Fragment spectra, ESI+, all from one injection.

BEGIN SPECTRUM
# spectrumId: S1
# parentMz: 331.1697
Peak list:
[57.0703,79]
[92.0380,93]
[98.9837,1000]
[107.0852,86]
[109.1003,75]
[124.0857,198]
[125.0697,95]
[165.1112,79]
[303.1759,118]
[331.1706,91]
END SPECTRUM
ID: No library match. Candidate ion formulas, none certain: C14H28NaO7+ (66% of fragment height). Neutral losses: CO to 303.1759. By mass alone: 124.0857 C6H10N3+, 109.1003 C8H13+, 107.0852 C8H11+. Retention 996 s.

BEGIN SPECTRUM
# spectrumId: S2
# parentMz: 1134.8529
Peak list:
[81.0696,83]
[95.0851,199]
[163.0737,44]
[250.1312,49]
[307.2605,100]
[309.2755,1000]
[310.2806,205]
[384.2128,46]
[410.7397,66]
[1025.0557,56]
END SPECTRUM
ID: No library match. Formula: undetermined. By mass alone: 95.0851 C7H11+, 81.0696 C6H9+. Retention 1003 s.

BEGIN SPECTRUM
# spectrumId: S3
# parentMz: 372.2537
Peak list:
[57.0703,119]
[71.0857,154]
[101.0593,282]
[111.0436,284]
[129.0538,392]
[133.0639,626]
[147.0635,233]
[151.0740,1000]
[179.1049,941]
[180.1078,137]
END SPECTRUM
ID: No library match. Candidate ion formulas, none certain: C20H38NO3S+ (70% of fragment height). If right, neutral C20H37NO3S, [M+H]+. By mass alone: 129.0538 C6H9O3+, 111.0436 C6H7O2+, 101.0593 C5H9O2+, 71.0857 C5H11+, 57.0703 C4H9+. Retention 1010 s.

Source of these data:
Species: Theonella swinhoei
Instrument: Q Exactive
Strain: yellow chemotype
Study: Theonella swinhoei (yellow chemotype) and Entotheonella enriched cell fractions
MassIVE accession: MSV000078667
